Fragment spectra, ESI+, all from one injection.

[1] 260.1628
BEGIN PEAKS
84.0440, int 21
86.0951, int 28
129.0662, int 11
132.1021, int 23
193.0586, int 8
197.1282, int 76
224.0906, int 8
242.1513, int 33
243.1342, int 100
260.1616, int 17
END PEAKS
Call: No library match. Formula: undetermined. Losses from the precursor: H2O to 242.1513. Small ions: 132.1021 C6H14NO2+, 84.0440 C4H6NO+. RT 0.6 min.

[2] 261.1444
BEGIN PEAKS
86.0982, int 25
102.0558, int 24 C4H8NO2+
132.1029, int 15 C6H14NO2+
143.1051, int 14
157.9497, int 11
197.1278, int 49 C10H17N2O2+
214.1514, int 15
242.1517, int 33
243.1335, int 100 C11H19N2O4+
244.1412, int 22
END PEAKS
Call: Tentative composition C11H21N2O5+. This ion alone may not settle the call. (p = 0.89). RT 0.6 min.

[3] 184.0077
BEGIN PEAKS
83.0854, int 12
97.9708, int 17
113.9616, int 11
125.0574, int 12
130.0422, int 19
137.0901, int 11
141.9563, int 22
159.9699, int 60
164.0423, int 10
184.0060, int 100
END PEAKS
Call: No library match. Formula: undetermined. RT 0.8 min.

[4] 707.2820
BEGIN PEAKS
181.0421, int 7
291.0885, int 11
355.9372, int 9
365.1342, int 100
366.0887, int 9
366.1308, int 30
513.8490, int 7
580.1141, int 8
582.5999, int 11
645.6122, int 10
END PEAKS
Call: Tentative composition C40H44NaO10+. This ion alone may not settle the call. RT 1.5 min.

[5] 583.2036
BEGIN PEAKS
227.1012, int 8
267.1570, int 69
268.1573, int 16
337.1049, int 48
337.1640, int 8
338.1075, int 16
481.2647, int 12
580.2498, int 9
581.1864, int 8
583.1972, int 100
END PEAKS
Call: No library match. Formula: undetermined. RT 2.4 min.

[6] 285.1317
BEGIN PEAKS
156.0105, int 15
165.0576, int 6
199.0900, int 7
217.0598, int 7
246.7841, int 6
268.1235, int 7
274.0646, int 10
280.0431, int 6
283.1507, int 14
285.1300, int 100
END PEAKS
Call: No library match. Formula: undetermined. RT 2.8 min.

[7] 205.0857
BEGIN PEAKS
117.0674, int 19
145.0619, int 39
145.0962, int 9
165.1143, int 13
173.0594, int 100 C11H9O2+
173.1280, int 9
174.0704, int 13
177.0900, int 10
190.0619, int 34 C11H10O3+•
205.0861, int 54 C12H13O3+ (precursor)
END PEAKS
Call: Ion formula C12H13O3+; adduct and structure open. This scan alone may not settle the call. (p = 0.98). RT 2.9 min.

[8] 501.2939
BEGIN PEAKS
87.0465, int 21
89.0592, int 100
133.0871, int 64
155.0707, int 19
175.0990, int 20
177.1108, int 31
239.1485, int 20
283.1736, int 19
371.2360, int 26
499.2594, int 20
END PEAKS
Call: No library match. Formula: undetermined. Small ions: 155.0707 C8H11O3+, 89.0592 C4H9O2+. RT 3.1 min.

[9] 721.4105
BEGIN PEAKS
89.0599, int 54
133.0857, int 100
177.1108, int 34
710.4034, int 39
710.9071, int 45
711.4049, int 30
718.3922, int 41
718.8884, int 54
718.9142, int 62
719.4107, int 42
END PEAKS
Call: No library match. Formula: undetermined. Small ions: 133.0857 C6H13O3+, 89.0599 C4H9O2+. RT 3.4 min.

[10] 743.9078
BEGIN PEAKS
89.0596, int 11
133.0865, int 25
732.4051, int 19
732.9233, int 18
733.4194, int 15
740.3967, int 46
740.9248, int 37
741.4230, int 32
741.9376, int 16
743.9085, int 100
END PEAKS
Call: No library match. Formula: undetermined. Small ions: 133.0865 C6H13O3+, 89.0596 C4H9O2+. RT 3.4 min.

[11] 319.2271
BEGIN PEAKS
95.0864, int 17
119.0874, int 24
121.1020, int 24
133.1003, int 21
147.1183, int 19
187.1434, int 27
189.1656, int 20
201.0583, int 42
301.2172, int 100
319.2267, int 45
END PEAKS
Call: Likely formula C20H30O3 ([M+H]+, ion C20H31O3+). RT 3.8 min.

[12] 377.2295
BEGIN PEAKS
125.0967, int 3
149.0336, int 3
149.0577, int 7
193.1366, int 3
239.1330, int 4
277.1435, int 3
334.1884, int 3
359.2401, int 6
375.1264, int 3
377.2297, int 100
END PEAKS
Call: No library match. Formula: undetermined. Small ions: 125.0967 C8H13O+. RT 3.8 min.

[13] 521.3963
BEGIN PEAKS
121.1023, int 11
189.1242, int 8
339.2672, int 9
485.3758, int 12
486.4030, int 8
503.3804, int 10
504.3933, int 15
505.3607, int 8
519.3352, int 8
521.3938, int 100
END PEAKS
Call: Tentative composition C30H53N2O5+. This scan alone may not settle the call. RT 4.1 min.

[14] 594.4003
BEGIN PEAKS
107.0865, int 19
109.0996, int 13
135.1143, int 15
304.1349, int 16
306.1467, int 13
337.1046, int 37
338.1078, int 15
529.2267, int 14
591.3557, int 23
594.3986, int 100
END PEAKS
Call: Tentative composition C33H56NO8+. RT 4.4 min.

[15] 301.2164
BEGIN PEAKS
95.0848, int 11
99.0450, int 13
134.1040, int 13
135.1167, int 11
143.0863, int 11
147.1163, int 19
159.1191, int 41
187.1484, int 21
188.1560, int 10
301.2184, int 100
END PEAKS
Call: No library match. Formula: undetermined. Small ions: 147.1163 C11H15+, 135.1167 C10H15+. RT 4.5 min.

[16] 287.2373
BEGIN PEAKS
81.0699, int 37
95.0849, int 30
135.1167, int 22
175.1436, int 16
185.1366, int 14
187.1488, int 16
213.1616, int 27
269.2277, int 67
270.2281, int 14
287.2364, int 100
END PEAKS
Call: Ion formula C20H31O+; adduct and structure open. RT 4.7 min.

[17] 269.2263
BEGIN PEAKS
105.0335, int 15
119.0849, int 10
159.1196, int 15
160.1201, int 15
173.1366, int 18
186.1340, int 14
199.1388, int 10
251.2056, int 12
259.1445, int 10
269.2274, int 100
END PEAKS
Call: Ion formula C20H29+; adduct and structure open. This ion alone may not settle the call. RT 4.7 min.

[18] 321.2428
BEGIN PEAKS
99.0461, int 13
121.1009, int 33 C9H13+
145.1005, int 15 C11H13+
147.1170, int 25 C11H15+
161.1336, int 24
189.1636, int 42 C14H21+
191.1799, int 100 C14H23+
303.2307, int 80
304.2352, int 31
321.2448, int 38 C20H33O3+ (precursor)
END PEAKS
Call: Likely formula C20H32O3 ([M+H]+, ion C20H33O3+). (p = 0.77). RT 4.8 min.

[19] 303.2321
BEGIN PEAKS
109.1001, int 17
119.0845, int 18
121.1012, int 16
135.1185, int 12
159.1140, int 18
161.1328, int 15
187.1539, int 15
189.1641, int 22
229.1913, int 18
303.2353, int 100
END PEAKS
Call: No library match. Formula: undetermined. Small ions: 161.1328 C12H17+, 121.1012 C9H13+. RT 4.8 min.

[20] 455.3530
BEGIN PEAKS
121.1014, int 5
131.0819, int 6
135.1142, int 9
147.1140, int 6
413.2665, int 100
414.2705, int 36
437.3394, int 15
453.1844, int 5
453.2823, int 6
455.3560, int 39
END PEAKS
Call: Tentative composition C30H47O3+. Some main peaks are unassigned, so the spectrum may be mixed. RT 5.0 min.

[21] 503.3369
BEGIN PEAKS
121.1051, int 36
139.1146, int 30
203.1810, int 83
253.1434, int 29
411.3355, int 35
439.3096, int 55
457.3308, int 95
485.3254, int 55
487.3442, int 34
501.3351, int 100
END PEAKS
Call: Ion formula C30H47O6+; adduct and structure open. RT 5.1 min.

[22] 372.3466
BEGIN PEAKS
81.0703, int 4
114.0981, int 5
149.0616, int 10
177.0940, int 4
283.2623, int 100 C18H35O2+
284.2606, int 21
330.6532, int 5
357.2391, int 4
370.2709, int 6
372.3473, int 98 C22H46NO3+ (precursor)
END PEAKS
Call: Tentative composition C22H46NO3+. (p = 0.53). RT 6.3 min.

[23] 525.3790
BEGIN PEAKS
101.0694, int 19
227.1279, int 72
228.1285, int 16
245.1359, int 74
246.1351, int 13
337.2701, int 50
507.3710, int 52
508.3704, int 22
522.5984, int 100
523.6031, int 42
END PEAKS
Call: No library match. Formula: undetermined. RT 7.4 min.

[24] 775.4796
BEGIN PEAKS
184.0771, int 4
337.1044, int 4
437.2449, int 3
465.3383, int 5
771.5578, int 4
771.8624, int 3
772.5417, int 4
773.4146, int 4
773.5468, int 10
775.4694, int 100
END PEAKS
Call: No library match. Formula: undetermined. RT 7.7 min.

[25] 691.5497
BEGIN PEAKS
159.1167, int 6 C12H15+
227.1369, int 10
283.2594, int 12
355.2641, int 100 C24H35O2+
356.2650, int 25
373.2708, int 32
374.2796, int 11
688.4154, int 8
688.5020, int 7
689.4492, int 13
END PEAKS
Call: Tentative composition C42H75O7+. This scan alone may not settle the call. (p = 0.85). RT 8.2 min.

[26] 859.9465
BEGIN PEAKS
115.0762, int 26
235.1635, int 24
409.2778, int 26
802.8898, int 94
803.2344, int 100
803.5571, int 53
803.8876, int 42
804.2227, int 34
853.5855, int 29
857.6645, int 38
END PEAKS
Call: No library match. Formula: undetermined. RT 10.4 min.

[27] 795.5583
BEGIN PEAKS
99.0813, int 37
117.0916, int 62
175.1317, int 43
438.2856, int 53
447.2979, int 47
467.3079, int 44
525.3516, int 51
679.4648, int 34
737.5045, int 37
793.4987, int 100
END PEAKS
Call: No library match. Formula: undetermined. Small ions: 117.0916 C6H13O2+. RT 10.5 min.

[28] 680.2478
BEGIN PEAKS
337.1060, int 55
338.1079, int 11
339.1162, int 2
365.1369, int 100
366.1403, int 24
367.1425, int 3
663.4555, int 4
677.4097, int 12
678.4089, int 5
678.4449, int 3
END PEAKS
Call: Tentative composition C35H35N8O5S+. The selected precursor is its M+1 isotope peak. (p = 0.73). RT 10.6 min.

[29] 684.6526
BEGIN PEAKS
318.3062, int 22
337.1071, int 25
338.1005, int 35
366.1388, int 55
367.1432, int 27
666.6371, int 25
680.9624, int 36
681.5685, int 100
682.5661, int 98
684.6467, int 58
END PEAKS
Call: Tentative composition C42H86NO5+. This scan alone may not settle the call. Some main peaks are unassigned, so the spectrum may be mixed. RT 10.8 min.

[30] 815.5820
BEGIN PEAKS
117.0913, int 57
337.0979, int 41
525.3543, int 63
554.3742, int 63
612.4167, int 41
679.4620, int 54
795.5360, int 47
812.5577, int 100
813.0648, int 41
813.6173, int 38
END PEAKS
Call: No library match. Formula: undetermined. Small ions: 117.0913 C6H13O2+. RT 10.9 min.

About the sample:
Organism: Homo sapiens
MS platform: maXis
Material: feces
Title: Danone fermentation study
